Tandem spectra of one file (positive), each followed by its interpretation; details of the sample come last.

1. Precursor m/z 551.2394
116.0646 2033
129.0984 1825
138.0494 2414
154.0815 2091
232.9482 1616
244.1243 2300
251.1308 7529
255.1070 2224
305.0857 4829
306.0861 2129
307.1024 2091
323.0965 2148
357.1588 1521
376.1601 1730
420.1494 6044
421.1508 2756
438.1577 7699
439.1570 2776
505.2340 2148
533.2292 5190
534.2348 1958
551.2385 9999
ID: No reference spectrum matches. Tentative formulas, best first: C27H39N2O8S+, score 0.10. Losses from the precursor: H2O to 533.2292, CH2O2 to 505.2340. tR 4.7 min.

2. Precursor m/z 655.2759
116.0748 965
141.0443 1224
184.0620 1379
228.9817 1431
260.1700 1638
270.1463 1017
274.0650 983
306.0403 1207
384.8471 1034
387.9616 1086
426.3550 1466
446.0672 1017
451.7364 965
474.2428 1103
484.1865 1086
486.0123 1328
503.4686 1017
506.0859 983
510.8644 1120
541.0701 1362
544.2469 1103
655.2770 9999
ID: Ion formula probably C36H39N4O8+. tR 5.6 min.
Fragment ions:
655.2770 C36H39N4O8+ (precursor)
474.2428 C33H32NO2+
141.0443 C9H5N2+

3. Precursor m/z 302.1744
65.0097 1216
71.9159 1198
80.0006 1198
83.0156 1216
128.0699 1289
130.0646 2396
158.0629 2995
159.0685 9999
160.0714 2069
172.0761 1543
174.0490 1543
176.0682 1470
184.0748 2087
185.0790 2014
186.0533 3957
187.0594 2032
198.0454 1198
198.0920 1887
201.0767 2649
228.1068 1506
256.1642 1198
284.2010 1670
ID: C18H24NO3+; most likely C18H23NO3 as [M+H]+. No structure assigned. tR 5.6 min.
Fragment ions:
198.0920 C13H12NO+
186.0533 C11H8NO2+
184.0748 C12H10NO+
172.0761 C11H10NO+
130.0646 C9H8N+
128.0699 C6H10NO2+

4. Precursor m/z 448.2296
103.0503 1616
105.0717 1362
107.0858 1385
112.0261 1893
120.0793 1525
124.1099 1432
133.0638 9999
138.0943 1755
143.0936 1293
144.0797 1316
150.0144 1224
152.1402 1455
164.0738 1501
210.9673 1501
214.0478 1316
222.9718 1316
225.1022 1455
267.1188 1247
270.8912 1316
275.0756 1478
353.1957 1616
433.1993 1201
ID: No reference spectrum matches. No formula scored well. Small ions: 107.0858 C8H11+. tR 6.1 min.

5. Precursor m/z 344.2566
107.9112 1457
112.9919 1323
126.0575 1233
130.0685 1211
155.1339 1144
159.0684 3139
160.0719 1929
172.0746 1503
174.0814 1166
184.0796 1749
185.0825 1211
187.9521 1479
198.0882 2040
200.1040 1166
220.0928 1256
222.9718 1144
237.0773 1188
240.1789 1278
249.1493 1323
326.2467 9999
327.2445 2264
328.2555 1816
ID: Ion formula probably C22H34NO2+. Much of the strong signal is not assigned to this ion. tR 6.8 min.

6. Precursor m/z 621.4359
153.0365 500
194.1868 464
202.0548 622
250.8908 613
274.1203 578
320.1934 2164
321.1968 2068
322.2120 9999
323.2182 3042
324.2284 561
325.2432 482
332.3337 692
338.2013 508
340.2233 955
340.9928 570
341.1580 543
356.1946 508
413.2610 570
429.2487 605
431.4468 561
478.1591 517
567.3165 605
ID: Ion formula probably C40H58N2NaO2+. Another ion of the same compound would help confirm this. tR 7.1 min.
Fragment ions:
356.1946 C23H27NNaO+
322.2120 C20H29NNaO+
321.1968 C21H25N2O+
194.1868 C11H25NNa+

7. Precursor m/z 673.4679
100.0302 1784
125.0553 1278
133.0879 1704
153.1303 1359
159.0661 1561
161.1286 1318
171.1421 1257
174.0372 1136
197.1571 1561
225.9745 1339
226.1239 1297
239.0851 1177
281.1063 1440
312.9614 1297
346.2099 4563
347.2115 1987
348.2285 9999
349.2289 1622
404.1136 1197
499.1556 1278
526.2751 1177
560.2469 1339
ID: Ion formula C44H62N2NaO2+; adduct and structure open. Another ion of the same compound would help confirm this. Much of the strong signal is not assigned to this ion. tR 7.3 min.

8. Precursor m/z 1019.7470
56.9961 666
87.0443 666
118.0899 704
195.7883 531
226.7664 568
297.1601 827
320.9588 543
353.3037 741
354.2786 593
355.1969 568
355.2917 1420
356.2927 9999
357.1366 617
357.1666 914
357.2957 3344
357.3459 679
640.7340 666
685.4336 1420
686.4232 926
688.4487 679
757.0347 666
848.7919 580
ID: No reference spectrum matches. No formula scored well. Small ions: 87.0443 C4H7O2+, 56.9961 C2HO2+. tR 8.8 min.

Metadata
Organism listed for the study: Homo sapiens
Mass spectrometer: maXis
Preparation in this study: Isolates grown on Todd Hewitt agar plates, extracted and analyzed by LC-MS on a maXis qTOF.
This injection: material: clinical isolate from cystic fibrosis patient; medium: Todd Hewitt agar
Title: CF Strains Todd Hewitt Agar
